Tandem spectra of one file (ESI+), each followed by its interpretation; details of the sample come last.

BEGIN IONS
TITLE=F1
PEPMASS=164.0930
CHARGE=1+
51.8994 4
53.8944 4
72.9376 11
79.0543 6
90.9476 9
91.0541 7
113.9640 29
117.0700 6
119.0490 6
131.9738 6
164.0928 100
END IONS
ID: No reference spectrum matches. No confident formula. Fragments with one fitting formula: 117.0700 C9H9+, 91.0541 C7H7+. RT 62 s.

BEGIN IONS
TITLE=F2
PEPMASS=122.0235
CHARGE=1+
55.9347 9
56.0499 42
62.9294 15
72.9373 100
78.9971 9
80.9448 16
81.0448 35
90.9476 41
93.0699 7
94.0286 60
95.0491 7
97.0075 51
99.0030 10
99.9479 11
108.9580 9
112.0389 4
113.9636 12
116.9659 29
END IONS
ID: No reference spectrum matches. No confident formula. Precursor loses CO to 94.0286. Fragments with one fitting formula: 94.0286 C5H4NO+, 56.0499 C3H6N+. RT 62 s.

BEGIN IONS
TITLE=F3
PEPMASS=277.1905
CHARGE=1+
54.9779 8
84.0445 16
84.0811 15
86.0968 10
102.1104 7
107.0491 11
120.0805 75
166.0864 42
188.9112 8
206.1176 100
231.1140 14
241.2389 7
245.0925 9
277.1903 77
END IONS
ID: Likely formula C16H24N2O2 ([M+H]+, ion C16H25N2O2+). Confidence 0.90. RT 63 s.
Peak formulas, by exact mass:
  277.1903 precursor
  206.1176 C12H16NO2+ (loss of C4H9N)
  166.0864 C9H12NO2+
  120.0805 C8H10N+
  107.0491 C7H7O+
  86.0968 C5H12N+
  84.0811 C5H10N+
  84.0445 C4H6NO+
Candidates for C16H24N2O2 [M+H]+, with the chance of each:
  0.18 O=C(CCc1ccc(O)cc1)NCCCN1CCCC1 (in silico)
  0.82 none of these

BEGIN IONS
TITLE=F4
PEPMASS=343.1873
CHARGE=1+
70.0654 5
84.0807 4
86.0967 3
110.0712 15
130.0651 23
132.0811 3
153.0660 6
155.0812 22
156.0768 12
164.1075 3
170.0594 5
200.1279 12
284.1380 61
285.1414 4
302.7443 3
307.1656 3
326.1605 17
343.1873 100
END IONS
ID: [M+H]+ of C17H22N6O2; a weak lead is NC(N)=NCCCC1NC(=O)C(Cc2c[nH]c3ccccc23)NC1=O or something close to it. Likely class: Indoles and derivatives. Confidence 0.54. RT 65 s.
Peak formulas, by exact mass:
  343.1873 precursor
  326.1605 C17H20N5O2+ (loss of NH3)
  307.1656 C17H19N6+ (loss of 2 H2O)
  284.1380 C16H18N3O2+ (loss of CH5N3)
  170.0594 C11H8NO+
  164.1075 C10H14NO+
  156.0768 C6H10N3O2+
  155.0812 C7H11N2O2+
  153.0660 C7H9N2O2+
  132.0811 C9H10N+
  130.0651 C9H8N+
  110.0712 C5H8N3+
  86.0967 C5H12N+
  84.0807 C5H10N+
  70.0654 C4H8N+
Candidates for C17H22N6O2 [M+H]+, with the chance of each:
  0.54 NC(N)=NCCCC1NC(=O)C(Cc2c[nH]c3ccccc23)NC1=O
  0.46 none of these

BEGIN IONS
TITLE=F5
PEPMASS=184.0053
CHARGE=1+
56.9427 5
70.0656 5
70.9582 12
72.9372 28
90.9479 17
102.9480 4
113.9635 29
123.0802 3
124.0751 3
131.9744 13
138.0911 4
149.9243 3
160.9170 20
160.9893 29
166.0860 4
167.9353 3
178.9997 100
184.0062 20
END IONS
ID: Likely inorganic or metal-containing ion. Confidence 0.80. RT 65 s.

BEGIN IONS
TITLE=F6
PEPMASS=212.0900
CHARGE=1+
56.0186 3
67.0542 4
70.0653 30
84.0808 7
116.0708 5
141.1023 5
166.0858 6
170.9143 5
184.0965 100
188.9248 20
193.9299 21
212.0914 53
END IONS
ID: Likely formula C10H13NO4 ([M+H]+, ion C10H14NO4+). Confidence 0.72. RT 66 s.
Peak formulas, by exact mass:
  212.0914 precursor
  184.0965 C9H14NO3+ (loss of CO)
  166.0858 C9H12NO2+ (loss of CH2O2)
  116.0708 C5H10NO2+ (loss of C5H4O2)
  84.0808 C5H10N+
  70.0653 C4H8N+

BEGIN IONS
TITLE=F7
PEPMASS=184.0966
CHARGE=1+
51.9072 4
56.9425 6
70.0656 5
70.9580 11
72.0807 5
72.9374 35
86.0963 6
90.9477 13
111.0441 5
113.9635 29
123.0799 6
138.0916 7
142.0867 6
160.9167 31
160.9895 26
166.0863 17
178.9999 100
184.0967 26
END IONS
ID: Composition C9H14NO3+; not identified further. This scan alone may not settle the call. Some main peaks are unassigned, so the spectrum may be mixed. RT 67 s.

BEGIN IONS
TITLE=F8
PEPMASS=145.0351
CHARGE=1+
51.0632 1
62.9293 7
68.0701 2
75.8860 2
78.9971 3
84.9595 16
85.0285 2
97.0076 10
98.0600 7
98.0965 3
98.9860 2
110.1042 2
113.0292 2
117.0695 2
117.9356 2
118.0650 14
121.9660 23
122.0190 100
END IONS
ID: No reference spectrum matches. No confident formula. RT 67 s.

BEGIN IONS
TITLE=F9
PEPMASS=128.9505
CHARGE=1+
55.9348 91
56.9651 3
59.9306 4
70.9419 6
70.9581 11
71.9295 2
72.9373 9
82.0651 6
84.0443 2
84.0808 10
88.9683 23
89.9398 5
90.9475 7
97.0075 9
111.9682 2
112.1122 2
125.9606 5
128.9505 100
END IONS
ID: Likely inorganic or metal-containing ion. Confidence 0.80. RT 68 s.

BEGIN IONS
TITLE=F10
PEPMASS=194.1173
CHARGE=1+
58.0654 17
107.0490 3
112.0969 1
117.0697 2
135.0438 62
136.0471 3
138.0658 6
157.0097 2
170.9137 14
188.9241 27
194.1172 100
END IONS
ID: [M]+ of C11H16NO2; a weak lead is (4-carboxyphenyl)methyl-trimethylazanium, C[N+](C)(C)Cc1ccc(C(=O)O)cc1 or something close to it. Likely class: Benzene and substituted derivatives. Confidence 0.51. RT 68 s.
Peak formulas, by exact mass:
  194.1172 precursor
  135.0438 C8H7O2+ (loss of C3H9N)
  107.0490 C7H7O+ (loss of C4H9NO)
  58.0654 C3H8N+
Candidates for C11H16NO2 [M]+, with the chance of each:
  0.39 (4-carboxyphenyl)methyl-trimethylazanium, C[N+](C)(C)Cc1ccc(C(=O)O)cc1
  0.03 (3-carboxyphenyl)methyl-trimethylazanium, C[N+](C)(C)Cc1cccc(C(=O)O)c1
  0.58 none of these

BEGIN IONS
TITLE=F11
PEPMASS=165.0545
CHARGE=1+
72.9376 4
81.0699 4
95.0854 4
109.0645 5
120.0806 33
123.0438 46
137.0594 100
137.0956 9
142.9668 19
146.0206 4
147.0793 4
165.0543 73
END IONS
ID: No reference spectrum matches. No confident formula. Precursor loses CO to 137.0594, C2H2O to 123.0438. Fragments with one fitting formula: 123.0438 C7H7O2+, 109.0645 C7H9O+. RT 69 s.

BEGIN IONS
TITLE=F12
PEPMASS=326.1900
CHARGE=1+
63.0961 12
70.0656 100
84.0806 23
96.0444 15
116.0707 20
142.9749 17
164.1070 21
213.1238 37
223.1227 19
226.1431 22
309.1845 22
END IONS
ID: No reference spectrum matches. No confident formula. Fragments with one fitting formula: 164.1070 C10H14NO+, 116.0707 C5H10NO2+, 96.0444 C5H6NO+, 84.0806 C5H10N+, 70.0656 C4H8N+. RT 70 s.

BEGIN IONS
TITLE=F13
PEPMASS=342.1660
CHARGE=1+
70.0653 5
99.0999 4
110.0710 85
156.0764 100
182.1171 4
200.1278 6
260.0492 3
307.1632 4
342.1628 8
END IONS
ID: Ion formula probably C15H24N3O6+. This scan alone may not settle the call. Confidence 0.63. RT 71 s.
Peak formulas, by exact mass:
  342.1628 precursor
  200.1278 C10H18NO3+
  182.1171 C10H16NO2+
  156.0764 C6H10N3O2+
  110.0710 C5H8N3+
  70.0653 C4H8N+

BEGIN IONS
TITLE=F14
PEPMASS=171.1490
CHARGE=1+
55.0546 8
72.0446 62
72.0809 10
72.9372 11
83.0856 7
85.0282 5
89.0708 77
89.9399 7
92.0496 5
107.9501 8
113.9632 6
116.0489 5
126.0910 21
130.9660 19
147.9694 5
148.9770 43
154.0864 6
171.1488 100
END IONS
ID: Tentatively 3-Cyclohexyl-1,1-dimethylurea, CN(C)C(=O)NC1CCCCC1 (C9H18N2O, [M+H]+). Confidence 0.57. RT 72 s.
Peak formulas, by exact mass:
  171.1488 precursor
  126.0910 C7H12NO+ (loss of C2H7N)
  92.0496 C6H6N+ (loss of C3H13NO)
  89.0708 C3H9N2O+ (loss of C6H10)
  83.0856 C6H11+ (loss of C3H8N2O)
  72.0809 C4H10N+ (loss of C5H9NO)
  72.0446 C3H6NO+ (loss of C6H13N)
  55.0546 C4H7+
Candidates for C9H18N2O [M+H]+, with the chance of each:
  0.57 3-Cyclohexyl-1,1-dimethylurea, CN(C)C(=O)NC1CCCCC1
  0.43 none of these

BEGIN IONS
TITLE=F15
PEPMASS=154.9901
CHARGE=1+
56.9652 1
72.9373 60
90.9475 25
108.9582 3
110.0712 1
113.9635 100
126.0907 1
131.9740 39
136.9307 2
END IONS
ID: Likely inorganic or metal-containing ion. Confidence 0.80. RT 76 s.

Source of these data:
Organism or sample type: Mus musculus
MS platform: Q Exactive
This injection: extract: methanol-water (1:1); time: pre sleep deprivation; latitude and longitude as deposited: 42.06 N, 87.67 W; strain: C57BL/6N; material: stool; method: C18 reverse phase, positive mode, Q Exactive; treatment: MV; sleep: sleep deprivation
Project: ONR Primary - Stool
Repository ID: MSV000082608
